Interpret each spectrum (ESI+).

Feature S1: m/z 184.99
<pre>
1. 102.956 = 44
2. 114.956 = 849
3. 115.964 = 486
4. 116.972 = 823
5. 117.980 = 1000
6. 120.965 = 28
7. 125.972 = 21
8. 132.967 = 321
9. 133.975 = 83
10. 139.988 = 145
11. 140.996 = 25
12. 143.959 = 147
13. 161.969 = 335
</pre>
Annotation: Likely inorganic or metal-containing ion. Estimated probability 0.80. Retention time: 494 s.

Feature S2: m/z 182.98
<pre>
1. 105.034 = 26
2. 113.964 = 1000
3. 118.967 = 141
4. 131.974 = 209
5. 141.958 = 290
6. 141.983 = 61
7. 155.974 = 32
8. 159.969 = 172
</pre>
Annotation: Likely inorganic or metal-containing ion. Estimated probability 0.80. Retention time: 494 s.

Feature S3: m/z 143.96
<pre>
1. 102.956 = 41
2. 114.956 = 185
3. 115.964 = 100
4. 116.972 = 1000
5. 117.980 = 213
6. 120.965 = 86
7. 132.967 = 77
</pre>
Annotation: Likely inorganic or metal-containing ion. Estimated probability 0.80. Retention time: 495 s.

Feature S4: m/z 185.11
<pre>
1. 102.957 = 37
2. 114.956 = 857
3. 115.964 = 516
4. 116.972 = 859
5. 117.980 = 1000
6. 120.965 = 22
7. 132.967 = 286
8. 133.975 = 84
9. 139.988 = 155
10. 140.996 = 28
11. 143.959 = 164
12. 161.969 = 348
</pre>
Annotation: Likely inorganic or metal-containing ion. Estimated probability 0.80. Retention time: 495 s.

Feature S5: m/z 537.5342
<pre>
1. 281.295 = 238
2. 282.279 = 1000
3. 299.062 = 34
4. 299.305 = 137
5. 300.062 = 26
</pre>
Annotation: Formula: undetermined. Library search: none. Retention time: 495 s.

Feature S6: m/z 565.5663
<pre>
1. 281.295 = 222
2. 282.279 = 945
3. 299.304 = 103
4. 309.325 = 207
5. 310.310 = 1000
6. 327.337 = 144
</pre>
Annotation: Formula: undetermined. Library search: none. Retention time: 496 s.

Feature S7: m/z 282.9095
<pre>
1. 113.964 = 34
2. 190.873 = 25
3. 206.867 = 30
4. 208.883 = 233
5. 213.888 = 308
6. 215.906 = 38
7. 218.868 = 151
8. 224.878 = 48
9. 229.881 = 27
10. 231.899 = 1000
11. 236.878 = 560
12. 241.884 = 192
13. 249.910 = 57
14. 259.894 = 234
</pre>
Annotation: Likely inorganic or metal-containing ion. Estimated probability 0.80. Retention time: 497 s.

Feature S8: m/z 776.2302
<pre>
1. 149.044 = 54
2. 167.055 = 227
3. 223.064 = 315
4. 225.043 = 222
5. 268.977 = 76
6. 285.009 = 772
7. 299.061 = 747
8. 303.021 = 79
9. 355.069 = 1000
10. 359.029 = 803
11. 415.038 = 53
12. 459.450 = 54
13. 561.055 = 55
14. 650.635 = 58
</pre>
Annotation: Likely siloxane background ion. Estimated probability 0.95. Retention time: 500 s.

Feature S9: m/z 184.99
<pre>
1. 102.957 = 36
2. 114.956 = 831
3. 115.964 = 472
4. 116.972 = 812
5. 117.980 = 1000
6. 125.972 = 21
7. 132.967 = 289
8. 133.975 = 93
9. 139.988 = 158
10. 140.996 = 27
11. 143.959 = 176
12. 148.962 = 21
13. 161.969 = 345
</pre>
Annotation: Likely inorganic or metal-containing ion. Estimated probability 0.80. Retention time: 500 s.

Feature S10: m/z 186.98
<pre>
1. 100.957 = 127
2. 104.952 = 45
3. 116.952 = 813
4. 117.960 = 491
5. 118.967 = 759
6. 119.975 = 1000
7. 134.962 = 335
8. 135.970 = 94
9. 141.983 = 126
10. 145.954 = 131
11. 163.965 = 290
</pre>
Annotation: Likely inorganic or metal-containing ion. Estimated probability 0.80. Retention time: 500 s.

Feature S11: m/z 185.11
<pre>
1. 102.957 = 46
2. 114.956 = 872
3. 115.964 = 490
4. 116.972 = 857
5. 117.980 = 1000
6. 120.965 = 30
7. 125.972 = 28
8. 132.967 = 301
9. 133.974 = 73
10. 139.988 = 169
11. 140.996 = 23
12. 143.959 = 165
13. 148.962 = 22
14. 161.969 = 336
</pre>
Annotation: Likely inorganic or metal-containing ion. Estimated probability 0.80. Retention time: 501 s.

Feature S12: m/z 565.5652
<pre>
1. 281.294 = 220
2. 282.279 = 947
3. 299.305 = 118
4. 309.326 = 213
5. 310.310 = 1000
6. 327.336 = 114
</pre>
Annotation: Formula: undetermined. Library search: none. Retention time: 502 s.

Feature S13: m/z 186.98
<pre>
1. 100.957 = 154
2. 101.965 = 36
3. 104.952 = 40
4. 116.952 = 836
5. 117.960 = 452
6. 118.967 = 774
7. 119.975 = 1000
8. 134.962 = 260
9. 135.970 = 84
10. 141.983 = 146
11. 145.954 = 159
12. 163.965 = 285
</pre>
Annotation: Likely inorganic or metal-containing ion. Estimated probability 0.80. Retention time: 506 s.

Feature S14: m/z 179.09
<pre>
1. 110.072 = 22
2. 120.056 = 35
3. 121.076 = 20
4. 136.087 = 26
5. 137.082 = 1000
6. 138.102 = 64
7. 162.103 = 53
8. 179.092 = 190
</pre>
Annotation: Formula: undetermined. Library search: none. Retention time: 506 s.

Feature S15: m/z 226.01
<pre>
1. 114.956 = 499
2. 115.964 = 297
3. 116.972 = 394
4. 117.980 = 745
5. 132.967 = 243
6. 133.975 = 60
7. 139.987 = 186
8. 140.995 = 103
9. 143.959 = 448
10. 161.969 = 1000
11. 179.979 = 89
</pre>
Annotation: Likely inorganic or metal-containing ion. Estimated probability 0.80. Retention time: 507 s.

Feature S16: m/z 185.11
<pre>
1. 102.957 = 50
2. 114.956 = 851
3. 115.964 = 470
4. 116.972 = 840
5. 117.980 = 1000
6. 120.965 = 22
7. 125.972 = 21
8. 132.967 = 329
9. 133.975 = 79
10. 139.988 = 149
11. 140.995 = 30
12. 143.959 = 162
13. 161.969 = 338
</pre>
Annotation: Likely inorganic or metal-containing ion. Estimated probability 0.80. Retention time: 507 s.

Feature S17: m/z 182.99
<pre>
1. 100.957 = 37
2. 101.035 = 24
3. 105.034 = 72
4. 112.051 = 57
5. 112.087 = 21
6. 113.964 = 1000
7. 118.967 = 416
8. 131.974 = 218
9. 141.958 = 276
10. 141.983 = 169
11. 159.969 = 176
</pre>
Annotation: Likely inorganic or metal-containing ion. This scan alone may not settle the call. Estimated probability 0.78. Retention time: 507 s.

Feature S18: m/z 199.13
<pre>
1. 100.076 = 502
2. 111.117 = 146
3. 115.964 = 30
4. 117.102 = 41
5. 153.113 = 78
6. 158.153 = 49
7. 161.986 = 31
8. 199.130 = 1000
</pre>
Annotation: Formula: undetermined. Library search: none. Retention time: 507 s.

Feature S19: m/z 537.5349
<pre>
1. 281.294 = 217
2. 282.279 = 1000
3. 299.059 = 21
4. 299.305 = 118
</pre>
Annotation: Formula: undetermined. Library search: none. Retention time: 508 s.

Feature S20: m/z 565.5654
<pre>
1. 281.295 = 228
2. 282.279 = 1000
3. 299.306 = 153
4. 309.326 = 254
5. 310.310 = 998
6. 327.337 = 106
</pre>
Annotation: Formula: undetermined. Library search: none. Retention time: 508 s.

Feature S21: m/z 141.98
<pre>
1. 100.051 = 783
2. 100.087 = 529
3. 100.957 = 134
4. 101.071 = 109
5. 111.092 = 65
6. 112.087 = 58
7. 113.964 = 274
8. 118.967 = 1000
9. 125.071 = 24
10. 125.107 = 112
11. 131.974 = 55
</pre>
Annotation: Likely inorganic or metal-containing ion. This scan alone may not settle the call. Estimated probability 0.72. Retention time: 510 s.

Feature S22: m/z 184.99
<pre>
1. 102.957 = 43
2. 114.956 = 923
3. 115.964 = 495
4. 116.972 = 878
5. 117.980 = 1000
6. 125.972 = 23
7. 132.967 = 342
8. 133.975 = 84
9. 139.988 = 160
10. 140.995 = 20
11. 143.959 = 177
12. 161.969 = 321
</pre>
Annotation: Likely inorganic or metal-containing ion. Estimated probability 0.80. Retention time: 512 s.

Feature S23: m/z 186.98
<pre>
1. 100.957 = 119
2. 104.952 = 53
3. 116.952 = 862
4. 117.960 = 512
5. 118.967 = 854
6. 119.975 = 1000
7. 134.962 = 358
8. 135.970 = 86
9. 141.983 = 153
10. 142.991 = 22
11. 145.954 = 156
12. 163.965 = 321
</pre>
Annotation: Likely inorganic or metal-containing ion. Estimated probability 0.80. Retention time: 512 s.

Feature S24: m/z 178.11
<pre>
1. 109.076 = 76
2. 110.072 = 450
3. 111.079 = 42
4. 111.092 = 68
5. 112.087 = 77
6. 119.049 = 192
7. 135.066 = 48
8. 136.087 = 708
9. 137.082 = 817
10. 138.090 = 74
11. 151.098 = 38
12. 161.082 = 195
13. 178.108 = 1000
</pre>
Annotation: Low-mass fragments fit 111.092 C6H11N2+. Formula: undetermined. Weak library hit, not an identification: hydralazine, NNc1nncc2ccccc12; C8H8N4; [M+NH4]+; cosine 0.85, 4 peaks. Retention time: 513 s.

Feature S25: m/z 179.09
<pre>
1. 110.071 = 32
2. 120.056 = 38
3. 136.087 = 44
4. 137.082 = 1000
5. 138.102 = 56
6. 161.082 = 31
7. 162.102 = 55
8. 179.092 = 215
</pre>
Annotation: Formula: undetermined. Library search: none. Retention time: 514 s.

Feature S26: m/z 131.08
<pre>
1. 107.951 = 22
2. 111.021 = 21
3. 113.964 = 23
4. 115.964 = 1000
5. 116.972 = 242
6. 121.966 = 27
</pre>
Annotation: Likely inorganic or metal-containing ion. Estimated probability 0.80. Retention time: 514 s.

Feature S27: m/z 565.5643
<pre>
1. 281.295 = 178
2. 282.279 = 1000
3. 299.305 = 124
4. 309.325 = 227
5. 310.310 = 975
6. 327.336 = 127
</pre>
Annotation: Formula: undetermined. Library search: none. Retention time: 514 s.

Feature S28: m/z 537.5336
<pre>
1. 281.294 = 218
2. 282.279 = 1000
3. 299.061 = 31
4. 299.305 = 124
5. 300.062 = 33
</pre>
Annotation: Formula: undetermined. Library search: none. Retention time: 514 s.

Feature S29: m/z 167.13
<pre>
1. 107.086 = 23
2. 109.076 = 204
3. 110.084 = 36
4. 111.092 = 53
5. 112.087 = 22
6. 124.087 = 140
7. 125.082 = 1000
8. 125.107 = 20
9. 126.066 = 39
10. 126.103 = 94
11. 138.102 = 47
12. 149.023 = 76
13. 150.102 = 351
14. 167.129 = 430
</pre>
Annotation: Formula: undetermined. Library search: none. Retention time: 515 s.

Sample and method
Instrument: qExactive
Sample metadata: run type: blank; method: C18 reversed phase, positive mode, QExactive, data-dependent MS/MS
Project: Fermentation Festival Samples GNPS
Tags: Fermentation
